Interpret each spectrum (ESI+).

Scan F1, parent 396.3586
[379.3315, 48] [C23H43N2O2+ (loss of NH3)] [197.1277, 32] [C10H17N2O2+] [196.1261, 34] [195.1227, 25] [135.0905, 18] [134.0893, 26]
[133.0858, 42] [90.0631, 37] [89.0597, 100] [85.1013, 20] [C6H13+]
Best ion formula, uncertain: C23H46N3O2+. RT 374 s.

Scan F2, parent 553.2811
[553.2806, 100] [C33H37N4O4+ precursor] [538.2563, 3] [C32H34N4O4+•] [525.2859, 23] [C32H37N4O3+ (loss of CO)] [523.2728, 7] [C32H35N4O3+ (loss of CH2O)] [522.2602, 3] [C32H34N4O3+•] [519.7350, 2]
[495.2738, 3] [C31H35N4O2+ (loss of C2H2O2)] [453.2632, 8] [C29H33N4O+] [449.2270, 3] [438.2404, 4]
Best ion formula, uncertain: C33H37N4O4+. RT 297 s.
Chance of each structure for C33H36N4O4 [M+H]+: C=CC1=C(C)c2cc3nc(c(C)c4[nH]c(cc5[nH]c(cc1n2)c(C)c5CC)c(C)c4OC=O)C(CCOC=O)C3C, p=0.14 | other, p=0.86

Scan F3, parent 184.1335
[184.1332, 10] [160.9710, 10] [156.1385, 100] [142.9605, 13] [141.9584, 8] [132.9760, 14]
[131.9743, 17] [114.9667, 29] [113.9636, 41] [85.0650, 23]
Ion formula C10H18NO2+; adduct and structure open. Another ion of the same compound would help confirm this. Much of the strong signal is not assigned to this ion. RT 134 s.

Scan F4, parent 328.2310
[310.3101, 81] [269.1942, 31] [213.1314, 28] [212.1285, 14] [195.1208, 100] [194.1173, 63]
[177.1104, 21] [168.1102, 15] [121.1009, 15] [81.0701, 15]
Small ions: 121.1009 C9H13+, 81.0701 C6H9+. No confident formula. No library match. RT 293 s.

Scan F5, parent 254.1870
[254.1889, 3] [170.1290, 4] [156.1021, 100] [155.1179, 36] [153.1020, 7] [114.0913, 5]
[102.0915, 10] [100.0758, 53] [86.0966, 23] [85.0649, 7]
Formula candidates: C13H24N3O2+ 0.52. Top candidate: [M+H]+ of C13H23N3O2. Under C13H24N3O2+: peaks explained: 170.1290 C8H16N3O+, 156.1021 C8H14NO2+, 155.1179 C8H15N2O+, 153.1020 C8H13N2O+, 114.0913 C6H12NO+, 102.0915 C5H12NO+, 100.0758 C5H10NO+, 86.0966 C5H12N+, 85.0649 C5H9O+. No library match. RT 172 s.

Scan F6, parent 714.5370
[526.0166, 8] [157.1224, 100] [C9H17O2+] [117.0910, 16] [C6H13O2+] [115.0756, 36] [C6H11O2+] [101.0960, 14] [C6H13O+] [99.0805, 49] [C6H11O+]
[97.0648, 9] [C6H9O+] [93.0546, 7] [C3H9O3+] [85.0280, 7] [C4H5O2+] [81.0700, 18] [C6H9+]
Best ion formula, uncertain: C36H76NO12+. RT 327 s.
Chance of each structure for C36H72O12 [M+NH4]+: C=CCOCC(C)OCC(C)OCC(C)OCC(C)OCC(C)OCC(C)OCC(C)OCC(C)OCC(C)OCC(C)OCC(C)O (in silico), p=0.17 | other, p=0.83

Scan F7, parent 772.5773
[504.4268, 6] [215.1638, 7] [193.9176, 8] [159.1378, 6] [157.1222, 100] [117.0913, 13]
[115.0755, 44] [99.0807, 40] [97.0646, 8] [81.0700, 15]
Small ions: 117.0913 C6H13O2+, 115.0755 C6H11O2+, 99.0807 C6H11O+, 81.0700 C6H9+. No confident formula. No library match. RT 348 s.

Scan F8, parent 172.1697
[172.1695, 100] [C10H22NO+ precursor] [148.9770, 4] [130.9664, 2] [130.1590, 19] [C8H20N+ (loss of C2H2O)] [130.0612, 1] [125.9609, 1]
[116.1070, 18] [C6H14NO+ (loss of C4H8)] [107.9504, 1] [89.9397, 1] [83.0550, 1]
[M+H]+ of C10H21NO; best candidate, uncertain: N,N-Dibutylacetamide, CCCCN(CCCC)C(C)=O. RT 236 s.
Chance of each structure for C10H21NO [M+H]+: N,N-Dibutylacetamide, CCCCN(CCCC)C(C)=O, p=0.64 | other, p=0.36

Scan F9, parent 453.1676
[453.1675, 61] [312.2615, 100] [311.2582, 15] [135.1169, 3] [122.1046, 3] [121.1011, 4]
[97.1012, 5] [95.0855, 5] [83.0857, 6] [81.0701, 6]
Small ions: 97.1012 C7H13+, 83.0857 C6H11+, 81.0701 C6H9+. No confident formula. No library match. RT 267 s.

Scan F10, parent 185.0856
[185.0854, 55] [C7H13N4S+ precursor] [156.0590, 7] [C6H10N3S+ (loss of CH3N)] [143.9969, 4] [138.0899, 100] [C6H10N4+•] [137.0821, 9] [C6H9N4+ (loss of CH4S)] [117.9797, 6]
[116.9718, 4] [115.9637, 2] [114.9564, 3] [84.9598, 16]
Ion C7H13N4S+, likely [M+H]+ of C7H12N4S; structure open. RT 30 s.
Chance of each structure for C7H12N4S [M+H]+: CSC1=NNC(C2(C)CC2)=NN1, p=0.06 | CSN1CCCn2ncc(N)c21, p=0.04 | other, p=0.90

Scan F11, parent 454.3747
[437.3464, 23] [C23H49O7+ (loss of NH3)] [389.7060, 5] [283.1744, 16] [C12H27O7+] [243.2326, 11] [C15H31O2+] [189.2121, 5] [177.1121, 16] [C8H17O4+]
[133.0857, 51] [C6H13O3+] [89.0597, 100] [C4H9O2+] [87.0442, 8] [C4H7O2+] [85.1011, 23] [C6H13+]
[M+NH4]+ of C23H48O7; a weak lead is CCCCCCCCCCCOCCOCCOCCOCCOCCOCCO or something close to it. RT 322 s.
Chance of each structure for C23H48O7 [M+NH4]+: CCCCCCCCCCCOCCOCCOCCOCCOCCOCCO, p=0.65 | other, p=0.35

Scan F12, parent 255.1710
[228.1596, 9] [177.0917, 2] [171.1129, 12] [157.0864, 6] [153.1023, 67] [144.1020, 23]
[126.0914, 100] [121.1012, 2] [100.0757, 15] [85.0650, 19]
Formula candidates: C13H23N2O3+ 0.73. Top candidate: [M+H]+ of C13H22N2O3. Under C13H23N2O3+: fragments: 228.1596 C12H22NO3+, 171.1129 C8H15N2O2+, 157.0864 C8H13O3+, 153.1023 C8H13N2O+, 144.1020 C7H14NO2+, 126.0914 C7H12NO+, 100.0757 C5H10NO+, 85.0650 C5H9O+. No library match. RT 215 s.

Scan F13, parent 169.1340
[169.1345, 10] [C9H17N2O+ precursor] [142.1228, 100] [C8H16NO+ (loss of HCN)] [128.0191, 8] [127.1118, 23] [C8H15O+ (loss of CH2N2)] [111.0805, 29] [C7H11O+ (loss of C2H6N2)] [109.1012, 16] [C8H13+ (loss of CH4N2O)]
[100.0758, 19] [C5H10NO+ (loss of C4H7N)] [86.9640, 6] [86.9557, 6] [86.0602, 29] [C4H8NO+ (loss of C5H9N)]
Ion C9H17N2O+, likely [M+H]+ of C9H16N2O; structure open. RT 154 s.
Chance of each structure for C9H16N2O [M+H]+: 4-butylmorpholine-3-carbonitrile, CCCCN1CCOCC1C#N, p=0.30 | other, p=0.70

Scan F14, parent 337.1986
[337.1982, 100] [C17H30NaO5+ precursor] [320.2938, 4] [225.0732, 33] [C9H14NaO5+] [207.0614, 1] [179.0673, 2] [C8H12NaO3+] [131.9768, 1]
[119.0853, 1] [95.0852, 1]
Best ion formula, uncertain: C17H30NaO5+. RT 286 s.

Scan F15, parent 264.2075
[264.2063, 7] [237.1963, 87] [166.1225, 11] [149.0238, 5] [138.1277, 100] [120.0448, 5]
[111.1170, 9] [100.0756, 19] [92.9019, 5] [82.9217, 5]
Neutral losses: HCN to 237.1963. Formula candidates: C15H26N3O+ 0.84. Top candidate: [M+H]+ of C15H25N3O. Under C15H26N3O+: fragments: 237.1963 C14H25N2O+, 166.1225 C10H16NO+, 138.1277 C9H16N+, 120.0448 C7H6NO+, 111.1170 C8H15+, 100.0756 C5H10NO+. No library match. RT 228 s.

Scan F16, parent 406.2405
[357.1907, 28] [C18H29O7+ (loss of CH7NO)] [329.1946, 15] [C17H29O6+ (loss of C2H7NO2)] [297.1699, 24] [C16H25O5+] [269.1744, 20] [C15H25O4+] [265.1434, 100] [262.1917, 48] [C17H26O2+•]
[237.1485, 28] [233.1172, 19] [205.1224, 80] [C13H17O2+] [177.1274, 40] [C12H17O+]
Ion C19H36NO8+, likely [M+NH4]+ of C19H32O8; structure open. RT 266 s.

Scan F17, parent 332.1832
[332.1830, 100] [C17H27NNaO4+ precursor] [272.1613, 3] [C15H23NNaO2+ (loss of C2H4O2)] [212.1279, 6] [C11H18NO3+] [194.1174, 19] [C11H16NO2+] [176.1066, 7] [C11H14NO+] [167.1064, 3] [C10H15O2+]
[149.0965, 2] [C10H13O+] [149.0597, 11] [C9H9O2+] [134.0964, 3] [C9H12N+] [121.1009, 2] [C9H13+]
[M+Na]+ of C17H27NO4; best candidate, uncertain: CC(=O)OCCc1ccc(OCC(O)CNC(C)(C)C)cc1. RT 292 s.
Chance of each structure for C17H27NO4 [M+Na]+: CC(=O)OCCc1ccc(OCC(O)CNC(C)(C)C)cc1, p=0.51 | other, p=0.49

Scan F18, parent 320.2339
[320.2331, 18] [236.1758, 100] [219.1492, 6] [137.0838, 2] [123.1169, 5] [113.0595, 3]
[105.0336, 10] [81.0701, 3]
Formula candidates: C18H30N3O2+ 0.70. Top candidate: [M+H]+ of C18H29N3O2. Under C18H30N3O2+: fragments: 236.1758 C13H22N3O+, 219.1492 C13H19N2O+, 123.1169 C9H15+, 105.0336 C7H5O+. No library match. RT 260 s.

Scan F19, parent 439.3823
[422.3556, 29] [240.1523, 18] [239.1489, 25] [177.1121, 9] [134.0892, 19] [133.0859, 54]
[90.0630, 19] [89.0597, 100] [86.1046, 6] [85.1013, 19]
Best ion formula, uncertain: C23H52NO6+. What was isolated is the M+1 isotope of that ion. RT 371 s.

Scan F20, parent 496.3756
[496.3735, 27] [C25H55NO6P+ precursor] [409.2911, 13] [184.0733, 12] [C5H15NO4P+] [124.9996, 5] [C2H6O4P+] [104.1070, 100] [C5H14NO+] [86.0966, 11] [C5H12N+]
Likely the lipid LPC O-17:0 (C25H54NO6P, [M+H]+). RT 321 s.

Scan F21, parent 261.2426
[173.0687, 6] [167.1926, 5] [107.0703, 71] [C4H11O3+] [102.1087, 6] [89.0597, 100] [85.1013, 37] [C6H13+]
Likely 2-(2-undecoxyethoxy)ethanol, CCCCCCCCCCCOCCOCCO or a close isomer (C15H32O3, [M+H]+). RT 327 s.
Chance of each structure for C15H32O3 [M+H]+: 2-(2-undecoxyethoxy)ethanol, CCCCCCCCCCCOCCOCCO, p=0.72 | other, p=0.28

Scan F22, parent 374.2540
[213.0757, 9] [195.0650, 32] [C10H11O4+] [185.0807, 100] [C9H13O4+] [167.0704, 40] [C9H11O3+] [149.0597, 12] [C9H9O2+] [139.0753, 51] [C8H11O2+]
[123.0803, 6] [C8H11O+] [121.0647, 20] [C8H9O+] [95.0857, 8] [C7H11+] [93.0698, 6] [C7H9+]
Best ion formula, uncertain: C19H36NO6+. RT 311 s.

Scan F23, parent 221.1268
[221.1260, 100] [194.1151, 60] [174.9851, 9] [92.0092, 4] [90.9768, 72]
Best ion formula, uncertain: C10H18N2NaO2+. Another ion of the same compound would help confirm this. RT 154 s.

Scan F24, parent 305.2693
[151.0968, 25] [C6H15O4+] [133.0861, 20] [107.0703, 4] [C4H11O3+] [97.1013, 4] [90.9766, 13] [89.0597, 100]
[87.0445, 3] [85.1055, 3] [85.1015, 18] [C6H13+]
[M+H]+ of C17H36O4; a weak lead is 2-[2-(2-undecoxyethoxy)ethoxy]ethanol, CCCCCCCCCCCOCCOCCOCCO or something close to it. Likely class: Organooxygen compounds. RT 324 s.
Chance of each structure for C17H36O4 [M+H]+: 2-[2-(2-undecoxyethoxy)ethoxy]ethanol, CCCCCCCCCCCOCCOCCOCCO, p=0.63 | 2-[2-[2-(8-methyldecoxy)ethoxy]ethoxy]ethanol, CCC(C)CCCCCCCOCCOCCOCCO, p=0.04 | 2-[2-[2-(2-methyldecoxy)ethoxy]ethoxy]ethanol, CCCCCCCCC(C)COCCOCCOCCO, p=0.03 | other, p=0.30

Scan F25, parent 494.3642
[494.3633, 20] [C25H53NO6P+ precursor] [407.2775, 5] [340.2933, 5] [339.2892, 50] [C21H39O3+] [184.0735, 15] [C5H15NO4P+] [124.9998, 6] [C2H6O4P+]
[104.1069, 100] [C5H14NO+] [97.1009, 4] [86.0966, 9] [C5H12N+] [76.0760, 5] [C3H10NO+]
Likely the lipid LPC O-17:1 (C25H52NO6P, [M+H]+). RT 301 s.

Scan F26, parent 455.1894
[455.1885, 100] [C20H32NaO10+ precursor] [395.1678, 56] [C18H28NaO8+ (loss of C2H4O2)] [335.1458, 19] [C16H24NaO6+] [275.1243, 6] [C14H20NaO4+] [224.9333, 4] [133.1011, 74] [C10H13+]
[119.0857, 4] [C9H11+] [108.8702, 4] [105.0698, 48] [C8H9+] [91.0542, 28] [C7H7+]
Ion C20H32NaO10+, likely [M+Na]+ of C20H32O10; structure open. RT 238 s.

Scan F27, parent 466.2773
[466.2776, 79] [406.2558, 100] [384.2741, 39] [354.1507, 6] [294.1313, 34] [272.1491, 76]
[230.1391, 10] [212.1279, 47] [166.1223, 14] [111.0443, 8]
Neutral losses: C2H4O2 to 406.2558. Small ions: 111.0443 C6H7O2+. Formula candidates: C23H41NNaO7+ 0.38. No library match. RT 326 s.

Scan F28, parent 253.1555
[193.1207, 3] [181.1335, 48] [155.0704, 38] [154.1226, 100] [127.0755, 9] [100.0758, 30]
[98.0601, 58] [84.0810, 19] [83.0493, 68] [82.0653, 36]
Formula candidates: C13H21N2O3+ 0.69. Top candidate: [M+H]+ of C13H20N2O3. Under C13H21N2O3+: fragments: 181.1335 C10H17N2O+, 155.0704 C8H11O3+, 154.1226 C9H16NO+, 127.0755 C7H11O2+, 100.0758 C5H10NO+, 98.0601 C5H8NO+, 84.0810 C5H10N+, 83.0493 C5H7O+, 82.0653 C5H8N+. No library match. RT 215 s.

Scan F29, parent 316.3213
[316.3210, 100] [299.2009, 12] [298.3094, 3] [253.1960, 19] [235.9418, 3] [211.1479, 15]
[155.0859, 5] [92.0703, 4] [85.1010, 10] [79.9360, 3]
Ion formula C19H42NO2+; adduct and structure open. RT 321 s.

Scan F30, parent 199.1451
[199.1458, 7] [C10H19N2O2+ precursor] [176.0143, 3] [172.1332, 100] [C9H18NO2+ (loss of HCN)] [158.0028, 5] [125.0025, 8] [106.9919, 7]
[98.0600, 6] [C5H8NO+] [92.0575, 18] [91.0543, 17] [C7H7+] [82.0653, 8] [C5H8N+]
Best ion formula, uncertain: C10H19N2O2+. A better scan would help confirm this. RT 150 s.

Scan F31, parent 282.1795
[282.1790, 24] [C12H25N3NaO3+ precursor] [226.1162, 51] [C8H17N3NaO3+ (loss of C4H8)] [182.1263, 100] [C7H17N3NaO+] [139.1205, 20] [C6H16N2Na+]
Best ion formula, uncertain: C12H25N3NaO3+. RT 192 s.

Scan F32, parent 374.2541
[185.0808, 100] [C9H13O4+] [153.0549, 3] [143.0702, 88] [C7H11O3+] [125.0597, 79] [C7H9O2+] [113.0596, 18] [C6H9O2+] [107.0491, 11] [C7H7O+]
[97.0648, 23] [C6H9O+] [81.0700, 38] [C6H9+] [79.0544, 39] [C6H7+]
Ion C19H36NO6+, likely [M+NH4]+ of C19H32O6; structure open. RT 345 s.

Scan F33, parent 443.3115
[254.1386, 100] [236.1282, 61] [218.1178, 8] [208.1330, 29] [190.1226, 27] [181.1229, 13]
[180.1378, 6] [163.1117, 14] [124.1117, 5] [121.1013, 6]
Small ions: 124.1117 C8H14N+, 121.1013 C9H13+. Formula candidates: C23H43N2O6+ 0.40. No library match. RT 311 s.

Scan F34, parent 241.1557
[199.1441, 32] [C10H19N2O2+ (loss of C2H2O)] [181.1337, 50] [C10H17N2O+ (loss of C2H4O2)] [172.1333, 21] [C9H18NO2+ (loss of C3H3NO)] [154.1227, 100] [C9H16NO+ (loss of C3H5NO2)] [143.0701, 18] [C7H11O3+ (loss of C5H10N2)] [100.0758, 31] [C5H10NO+]
[98.0601, 65] [C5H8NO+] [84.0808, 22] [C5H10N+] [83.0493, 54] [C5H7O+] [82.0653, 31] [C5H8N+]
Best ion formula, uncertain: C12H21N2O3+. RT 193 s.

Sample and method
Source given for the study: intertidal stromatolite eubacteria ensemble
Mass spectrometer: Q Exactive
Preparation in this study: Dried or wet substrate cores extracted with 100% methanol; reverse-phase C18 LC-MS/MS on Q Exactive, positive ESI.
Core depth: 0-1cm
Extract: methanol (100%)
Method: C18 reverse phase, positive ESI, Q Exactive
Setting: Middle of pool
Material: stromatolite substrate core
Time: day 2
Title: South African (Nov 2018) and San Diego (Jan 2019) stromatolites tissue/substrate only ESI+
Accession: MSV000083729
